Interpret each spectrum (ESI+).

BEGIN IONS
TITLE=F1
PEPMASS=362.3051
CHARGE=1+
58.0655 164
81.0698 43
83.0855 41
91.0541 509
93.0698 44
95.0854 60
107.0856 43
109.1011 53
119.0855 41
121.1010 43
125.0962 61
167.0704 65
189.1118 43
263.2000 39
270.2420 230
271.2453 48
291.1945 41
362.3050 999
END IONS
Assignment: Tentatively C[N+](C)(CCCCCCCCCCCCCC(=O)O)Cc1ccccc1 or a related isomer (C23H40NO2, [M]+). Retention time: 4.1 min.
Structure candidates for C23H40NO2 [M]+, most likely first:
- C[N+](C)(CCCCCCCCCCCCCC(=O)O)Cc1ccccc1 68%
- other 32%
Annotated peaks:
- m/z 58.0655 C3H8N+
- m/z 81.0698 C6H9+
- m/z 83.0855 C6H11+
- m/z 91.0541 C7H7+
- m/z 93.0698 C7H9+
- m/z 95.0854 C7H11+
- m/z 107.0856 C8H11+
- m/z 109.1011 C8H13+
- m/z 119.0855 C9H11+
- m/z 121.1010 C9H13+
- m/z 263.2000 C17H27O2+
- m/z 270.2420 C16H32NO2+
- m/z 362.3050 C23H40NO2+ (precursor)

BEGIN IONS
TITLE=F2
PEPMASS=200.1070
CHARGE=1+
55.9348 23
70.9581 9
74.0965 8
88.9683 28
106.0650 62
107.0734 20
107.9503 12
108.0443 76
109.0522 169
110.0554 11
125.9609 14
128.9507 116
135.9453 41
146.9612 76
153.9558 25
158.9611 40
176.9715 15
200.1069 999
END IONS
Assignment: Best ion formula, uncertain: C13H14NO+. This spectrum alone may not be enough to confirm it. Retention time: 4.1 min.

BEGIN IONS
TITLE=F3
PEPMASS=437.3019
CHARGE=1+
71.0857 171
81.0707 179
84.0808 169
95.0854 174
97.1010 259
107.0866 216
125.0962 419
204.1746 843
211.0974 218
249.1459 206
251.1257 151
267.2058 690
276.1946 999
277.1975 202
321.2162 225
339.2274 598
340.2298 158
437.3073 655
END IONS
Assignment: Low-mass fragments fit 97.1010 C7H13+, 95.0854 C7H11+, 84.0808 C5H10N+, 81.0707 C6H9+, 71.0857 C5H11+. Commonly read as 84.0808 (lysine or pipecolate immonium), though other structures fit. Tentative formulas, best first: C24H41N2O5+ 0.48. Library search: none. Retention time: 4.2 min.

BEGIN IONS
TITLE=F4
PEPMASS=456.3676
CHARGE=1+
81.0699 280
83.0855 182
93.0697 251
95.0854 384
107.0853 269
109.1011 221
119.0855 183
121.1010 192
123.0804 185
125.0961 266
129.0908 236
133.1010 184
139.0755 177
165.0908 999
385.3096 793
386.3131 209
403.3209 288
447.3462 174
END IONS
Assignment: Likely CC(CCC(O)CCO)C1CCC2C3C(O)CC4CC(O)CCC4(C)C3CC(O)C12C or a close isomer (C26H46O5, [M+NH4]+). Class: Steroids and steroid derivatives. Retention time: 4.2 min.
Annotated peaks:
- m/z 81.0699 C6H9+
- m/z 83.0855 C6H11+
- m/z 93.0697 C7H9+
- m/z 95.0854 C7H11+
- m/z 107.0853 C8H11+
- m/z 109.1011 C8H13+
- m/z 119.0855 C9H11+
- m/z 121.1010 C9H13+
- m/z 129.0908 C7H13O2+
- m/z 133.1010 C10H13+
- m/z 139.0755 C8H11O2+
- m/z 165.0908 C10H13O2+
- m/z 385.3096 C26H41O2+
- m/z 403.3209 C26H43O3+

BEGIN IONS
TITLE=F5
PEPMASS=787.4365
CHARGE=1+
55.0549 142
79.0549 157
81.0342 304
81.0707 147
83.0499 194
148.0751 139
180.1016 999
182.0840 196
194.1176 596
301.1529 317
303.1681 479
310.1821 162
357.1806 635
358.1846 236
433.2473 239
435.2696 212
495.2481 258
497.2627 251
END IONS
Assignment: Low-mass fragments fit 83.0499 C5H7O+, 81.0707 C6H9+, 81.0342 C5H5O+, 79.0549 C6H7+, 55.0549 C4H7+. No formula scored well. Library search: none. Retention time: 4.2 min.

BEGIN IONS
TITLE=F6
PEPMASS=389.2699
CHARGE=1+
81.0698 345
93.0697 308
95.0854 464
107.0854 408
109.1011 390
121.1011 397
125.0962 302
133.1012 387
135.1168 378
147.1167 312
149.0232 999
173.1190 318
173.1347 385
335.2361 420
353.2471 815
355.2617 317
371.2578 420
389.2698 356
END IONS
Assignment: Best ion formula, uncertain: C24H37O4+. Class: Steroids and steroid derivatives. Retention time: 4.2 min.
Structure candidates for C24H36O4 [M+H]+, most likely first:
- 3,12-Diketocholanic acid, CC(CCC(=O)O)C1CCC2C3CCC4CC(=O)CCC4(C)C3CC(=O)C12C 23%
- 3beta-Hydroxy-11-oxo-5beta-chol-8-en-24-oic Acid, CC(CCC(=O)O)C1CCC2C3=C(C(=O)CC21C)C1(C)CCC(O)CC1CC3 5%
- 3,11-Dioxo-5beta-cholan-24-oic Acid, CC(CCC(=O)O)C1CCC2C3CCC4CC(=O)CCC4(C)C3C(=O)CC12C 3%
- other 69%
Annotated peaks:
- m/z 81.0698 C6H9+
- m/z 93.0697 C7H9+
- m/z 95.0854 C7H11+
- m/z 107.0854 C8H11+
- m/z 109.1011 C8H13+
- m/z 121.1011 C9H13+
- m/z 133.1012 C10H13+
- m/z 135.1168 C10H15+
- m/z 147.1167 C11H15+
- m/z 149.0232 C8H5O3+
- m/z 335.2361 C24H31O+
- m/z 353.2471 C24H33O2+
- m/z 371.2578 C24H35O3+
- m/z 389.2698 C24H37O4+ (precursor)

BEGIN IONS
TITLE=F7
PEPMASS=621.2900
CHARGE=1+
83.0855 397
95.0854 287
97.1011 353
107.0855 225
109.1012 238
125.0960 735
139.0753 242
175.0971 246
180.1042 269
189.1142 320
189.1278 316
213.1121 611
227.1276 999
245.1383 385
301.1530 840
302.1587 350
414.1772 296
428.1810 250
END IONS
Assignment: Low-mass fragments fit 109.1012 C8H13+, 107.0855 C8H11+, 97.1011 C7H13+, 95.0854 C7H11+, 83.0855 C6H11+. No formula scored well. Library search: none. Retention time: 4.2 min.

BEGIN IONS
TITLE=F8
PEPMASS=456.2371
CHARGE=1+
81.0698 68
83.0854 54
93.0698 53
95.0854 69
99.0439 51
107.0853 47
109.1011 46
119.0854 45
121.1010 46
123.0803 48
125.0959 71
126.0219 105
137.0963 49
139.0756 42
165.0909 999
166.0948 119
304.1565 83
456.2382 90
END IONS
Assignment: Low-mass fragments fit 95.0854 C7H11+, 93.0698 C7H9+, 83.0854 C6H11+, 81.0698 C6H9+. No formula scored well. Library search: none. Retention time: 4.2 min.

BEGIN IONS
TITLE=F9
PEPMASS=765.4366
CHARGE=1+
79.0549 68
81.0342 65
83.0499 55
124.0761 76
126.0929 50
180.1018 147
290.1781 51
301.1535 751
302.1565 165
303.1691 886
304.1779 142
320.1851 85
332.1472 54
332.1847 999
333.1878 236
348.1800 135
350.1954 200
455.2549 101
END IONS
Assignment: Low-mass fragments fit 124.0761 C7H10NO+, 83.0499 C5H7O+, 81.0342 C5H5O+, 79.0549 C6H7+. No formula scored well. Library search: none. Retention time: 4.3 min.

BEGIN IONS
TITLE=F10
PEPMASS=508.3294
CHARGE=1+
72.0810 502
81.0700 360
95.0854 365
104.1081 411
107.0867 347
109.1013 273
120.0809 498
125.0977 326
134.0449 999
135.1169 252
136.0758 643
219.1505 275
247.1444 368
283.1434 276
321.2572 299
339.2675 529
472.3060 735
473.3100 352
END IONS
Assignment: Best ion formula, uncertain: C28H46NO7+. Retention time: 4.3 min.
Annotated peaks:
- m/z 72.0810 C4H10N+
- m/z 81.0700 C6H9+
- m/z 95.0854 C7H11+
- m/z 109.1013 C8H13+
- m/z 120.0809 C8H10N+
- m/z 134.0449 C4H8NO4+
- m/z 135.1169 C10H15+
- m/z 136.0758 C8H10NO+
- m/z 339.2675 C24H35O+
- m/z 472.3060 C28H42NO5+

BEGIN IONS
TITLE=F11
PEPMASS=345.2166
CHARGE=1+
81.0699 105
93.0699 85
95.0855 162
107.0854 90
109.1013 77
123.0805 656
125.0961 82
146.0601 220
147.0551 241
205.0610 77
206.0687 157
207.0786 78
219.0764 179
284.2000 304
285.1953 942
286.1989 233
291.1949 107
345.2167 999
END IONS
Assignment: Likely formula C20H28N2O3 ([M+H]+, ion C20H29N2O3+). A better scan would help confirm this. Retention time: 4.4 min.
Annotated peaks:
- m/z 81.0699 C6H9+
- m/z 93.0699 C7H9+
- m/z 95.0855 C7H11+
- m/z 107.0854 C8H11+
- m/z 109.1013 C8H13+
- m/z 146.0601 C9H8NO+
- m/z 147.0551 C8H7N2O+
- m/z 205.0610 C10H9N2O3+
- m/z 206.0687 C10H10N2O3+•
- m/z 219.0764 C11H11N2O3+
- m/z 284.2000 C19H26NO+
- m/z 285.1953 C18H25N2O+
- m/z 291.1949 C18H27O3+
- m/z 345.2167 C20H29N2O3+ (precursor)

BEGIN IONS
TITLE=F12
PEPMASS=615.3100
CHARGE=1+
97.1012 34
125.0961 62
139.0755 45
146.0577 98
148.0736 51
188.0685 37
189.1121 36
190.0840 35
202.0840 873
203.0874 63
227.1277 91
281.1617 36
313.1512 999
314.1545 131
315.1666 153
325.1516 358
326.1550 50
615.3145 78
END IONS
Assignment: Tentatively Urobilinogen, CCC1=C(C)C(Cc2[nH]c(Cc3[nH]c(CC4NC(=O)C(C)=C4CC)c(C)c3CCC(=O)O)c(CCC(=O)O)c2C)NC1=O (C33H44N4O6, [M+Na]+). Class: Tetrapyrroles and derivatives. Retention time: 4.4 min.
Structure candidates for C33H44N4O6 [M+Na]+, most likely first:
- Urobilinogen, CCC1=C(C)C(Cc2[nH]c(Cc3[nH]c(CC4NC(=O)C(C)=C4CC)c(C)c3CCC(=O)O)c(CCC(=O)O)c2C)NC1=O 55%
- CCC1=C(C)C(Cc2[nH]c(Cc3[nH]c(CC4NC(=O)C(CC)=C4C)c(C)c3CCC(=O)O)c(CCC(=O)O)c2C)NC1=O 16%
- other 29%
Annotated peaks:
- m/z 139.0755 C8H11O2+
- m/z 146.0577 C7H9NNaO+
- m/z 148.0736 C7H11NNaO+
- m/z 202.0840 C10H13NNaO2+
- m/z 615.3145 C33H44N4NaO6+ (precursor)

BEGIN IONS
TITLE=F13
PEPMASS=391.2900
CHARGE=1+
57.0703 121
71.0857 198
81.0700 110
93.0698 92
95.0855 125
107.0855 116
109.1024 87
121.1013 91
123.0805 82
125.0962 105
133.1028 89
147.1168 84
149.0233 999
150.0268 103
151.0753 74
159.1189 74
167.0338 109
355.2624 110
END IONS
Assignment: Low-mass fragments fit 147.1168 C11H15+, 121.1013 C9H13+, 107.0855 C8H11+, 95.0855 C7H11+, 93.0698 C7H9+, 81.0700 C6H9+, 71.0857 C5H11+, 57.0703 C4H9+. No formula scored well. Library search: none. Retention time: 4.4 min.

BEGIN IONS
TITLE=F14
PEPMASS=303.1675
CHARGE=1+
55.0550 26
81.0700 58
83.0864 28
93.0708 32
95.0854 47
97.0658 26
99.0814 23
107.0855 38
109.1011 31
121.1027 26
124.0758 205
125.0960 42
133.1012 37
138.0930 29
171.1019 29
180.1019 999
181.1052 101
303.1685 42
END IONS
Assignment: Best ion formula, uncertain: C17H23N2O3+. Retention time: 4.4 min.
Annotated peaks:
- m/z 81.0700 C6H9+
- m/z 95.0854 C7H11+
- m/z 124.0758 C7H10NO+
- m/z 180.1019 C10H14NO2+
- m/z 303.1685 C17H23N2O3+ (precursor)

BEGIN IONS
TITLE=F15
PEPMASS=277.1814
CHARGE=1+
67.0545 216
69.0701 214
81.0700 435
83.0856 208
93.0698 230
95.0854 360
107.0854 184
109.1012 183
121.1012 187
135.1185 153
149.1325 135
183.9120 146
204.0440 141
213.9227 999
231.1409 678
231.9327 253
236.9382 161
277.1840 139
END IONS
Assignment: Ion formula C17H25O3+; adduct and structure open. Possibly formed in the source. Retention time: 4.4 min.

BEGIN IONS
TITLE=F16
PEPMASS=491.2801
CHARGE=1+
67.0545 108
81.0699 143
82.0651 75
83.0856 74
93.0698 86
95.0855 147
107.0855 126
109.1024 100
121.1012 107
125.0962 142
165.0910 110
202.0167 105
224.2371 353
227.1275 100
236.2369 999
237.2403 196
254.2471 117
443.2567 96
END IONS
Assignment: Low-mass fragments fit 121.1012 C9H13+, 107.0855 C8H11+, 95.0855 C7H11+, 93.0698 C7H9+, 83.0856 C6H11+, 82.0651 C5H8N+, 81.0699 C6H9+, 67.0545 C5H7+. No formula scored well. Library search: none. Retention time: 4.4 min.

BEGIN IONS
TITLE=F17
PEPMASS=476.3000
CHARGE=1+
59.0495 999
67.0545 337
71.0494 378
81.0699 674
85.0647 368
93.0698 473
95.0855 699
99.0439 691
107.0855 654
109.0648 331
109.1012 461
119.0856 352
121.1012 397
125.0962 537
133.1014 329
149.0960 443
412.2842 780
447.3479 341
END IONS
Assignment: Best ion formula, uncertain: C27H42NO6+. Retention time: 4.5 min.
Annotated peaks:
- m/z 59.0495 C3H7O+
- m/z 67.0545 C5H7+
- m/z 71.0494 C4H7O+
- m/z 81.0699 C6H9+
- m/z 85.0647 C5H9O+
- m/z 93.0698 C7H9+
- m/z 95.0855 C7H11+
- m/z 99.0439 C5H7O2+
- m/z 107.0855 C8H11+
- m/z 109.0648 C7H9O+
- m/z 109.1012 C8H13+
- m/z 119.0856 C9H11+
- m/z 121.1012 C9H13+
- m/z 133.1014 C10H13+
- m/z 149.0960 C10H13O+
- m/z 412.2842 C26H38NO3+

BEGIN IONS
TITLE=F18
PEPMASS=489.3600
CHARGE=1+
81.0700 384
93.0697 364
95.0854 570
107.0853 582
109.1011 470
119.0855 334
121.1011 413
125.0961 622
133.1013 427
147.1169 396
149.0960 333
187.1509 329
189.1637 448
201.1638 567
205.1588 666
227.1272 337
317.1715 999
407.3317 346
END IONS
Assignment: Best ion formula, uncertain: C30H49O5+. Retention time: 4.5 min.
Annotated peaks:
- m/z 81.0700 C6H9+
- m/z 93.0697 C7H9+
- m/z 95.0854 C7H11+
- m/z 107.0853 C8H11+
- m/z 109.1011 C8H13+
- m/z 119.0855 C9H11+
- m/z 121.1011 C9H13+
- m/z 133.1013 C10H13+
- m/z 147.1169 C11H15+
- m/z 149.0960 C10H13O+
- m/z 189.1637 C14H21+
- m/z 201.1638 C15H21+
- m/z 205.1588 C14H21O+
- m/z 227.1272 C12H19O4+
- m/z 407.3317 C29H43O+

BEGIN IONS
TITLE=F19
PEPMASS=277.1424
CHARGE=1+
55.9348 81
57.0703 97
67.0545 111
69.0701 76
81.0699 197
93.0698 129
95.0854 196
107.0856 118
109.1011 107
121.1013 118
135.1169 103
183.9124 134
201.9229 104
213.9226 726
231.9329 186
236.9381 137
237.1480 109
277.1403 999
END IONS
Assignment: Ion formula C14H22NaO4+; adduct and structure open. This ion alone may not settle the call. Retention time: 4.5 min.

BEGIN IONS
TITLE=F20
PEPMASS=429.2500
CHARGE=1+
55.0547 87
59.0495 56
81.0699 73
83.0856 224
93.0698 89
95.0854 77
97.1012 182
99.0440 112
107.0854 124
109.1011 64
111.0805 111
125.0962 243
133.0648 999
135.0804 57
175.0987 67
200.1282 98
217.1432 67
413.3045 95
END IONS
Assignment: Low-mass fragments fit 109.1011 C8H13+, 107.0854 C8H11+, 97.1012 C7H13+, 95.0854 C7H11+, 93.0698 C7H9+, 83.0856 C6H11+, 81.0699 C6H9+, 59.0495 C3H7O+, 55.0547 C4H7+. No formula scored well. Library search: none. Retention time: 4.5 min.

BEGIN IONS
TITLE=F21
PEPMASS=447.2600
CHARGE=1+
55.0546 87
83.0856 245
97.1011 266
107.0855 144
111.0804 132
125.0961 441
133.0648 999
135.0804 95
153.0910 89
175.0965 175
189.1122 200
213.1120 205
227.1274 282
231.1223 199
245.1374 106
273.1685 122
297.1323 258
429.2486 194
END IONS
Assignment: Likely formula C22H38O9 ([M+H]+, ion C22H39O9+). This ion alone may not settle the call. Retention time: 4.5 min.
Annotated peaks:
- m/z 55.0546 C4H7+
- m/z 83.0856 C6H11+
- m/z 97.1011 C7H13+
- m/z 107.0855 C8H11+
- m/z 111.0804 C7H11O+
- m/z 133.0648 C9H9O+
- m/z 135.0804 C9H11O+
- m/z 153.0910 C9H13O2+
- m/z 175.0965 C8H15O4+
- m/z 189.1122 C9H17O4+
- m/z 213.1120 C11H17O4+
- m/z 227.1274 C12H19O4+
- m/z 231.1223 C11H19O5+
- m/z 245.1374 C12H21O5+
- m/z 273.1685 C14H25O5+
- m/z 429.2486 C22H37O8+

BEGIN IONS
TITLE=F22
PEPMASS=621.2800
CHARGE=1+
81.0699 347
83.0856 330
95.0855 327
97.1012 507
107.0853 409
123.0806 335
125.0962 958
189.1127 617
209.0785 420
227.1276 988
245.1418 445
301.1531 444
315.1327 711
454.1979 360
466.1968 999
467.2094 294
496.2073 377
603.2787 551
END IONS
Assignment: Low-mass fragments fit 107.0853 C8H11+, 97.1012 C7H13+, 95.0855 C7H11+, 83.0856 C6H11+, 81.0699 C6H9+. No formula scored well. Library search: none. Retention time: 4.5 min.

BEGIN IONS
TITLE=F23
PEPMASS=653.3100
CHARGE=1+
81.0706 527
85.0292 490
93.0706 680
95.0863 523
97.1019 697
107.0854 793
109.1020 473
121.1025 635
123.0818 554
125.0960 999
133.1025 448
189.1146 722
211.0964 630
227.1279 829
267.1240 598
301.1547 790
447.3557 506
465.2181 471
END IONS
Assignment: Low-mass fragments fit 109.1020 C8H13+, 107.0854 C8H11+, 97.1019 C7H13+, 95.0863 C7H11+, 93.0706 C7H9+, 85.0292 C4H5O2+, 81.0706 C6H9+. No formula scored well. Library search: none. Retention time: 4.5 min.

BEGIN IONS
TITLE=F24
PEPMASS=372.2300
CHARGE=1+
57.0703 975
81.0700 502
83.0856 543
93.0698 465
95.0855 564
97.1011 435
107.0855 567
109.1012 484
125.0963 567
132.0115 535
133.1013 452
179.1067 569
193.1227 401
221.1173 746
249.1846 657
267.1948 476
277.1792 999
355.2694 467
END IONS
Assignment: Low-mass fragments fit 133.1013 C10H13+, 109.1012 C8H13+, 107.0855 C8H11+, 97.1011 C7H13+, 95.0855 C7H11+, 93.0698 C7H9+, 83.0856 C6H11+, 81.0700 C6H9+, 57.0703 C4H9+. No formula scored well. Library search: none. Retention time: 4.6 min.

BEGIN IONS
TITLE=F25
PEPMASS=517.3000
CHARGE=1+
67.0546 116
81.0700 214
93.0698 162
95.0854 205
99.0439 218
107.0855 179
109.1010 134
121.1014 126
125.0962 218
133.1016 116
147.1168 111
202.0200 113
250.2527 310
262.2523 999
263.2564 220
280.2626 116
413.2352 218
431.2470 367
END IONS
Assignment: Low-mass fragments fit 147.1168 C11H15+, 133.1016 C10H13+, 121.1014 C9H13+, 109.1010 C8H13+, 107.0855 C8H11+, 95.0854 C7H11+, 93.0698 C7H9+, 81.0700 C6H9+, 67.0546 C5H7+. No formula scored well. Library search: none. Retention time: 4.6 min.

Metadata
Organism or sample type: Homo sapiens
Acquired on: Q Exactive
Preparation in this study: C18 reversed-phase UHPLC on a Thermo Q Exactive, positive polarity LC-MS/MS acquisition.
Method: C18 RP-UHPLC, positive mode, Q Exactive
Material: feces
Project: ONR HumanStudy
Tags: Sleep
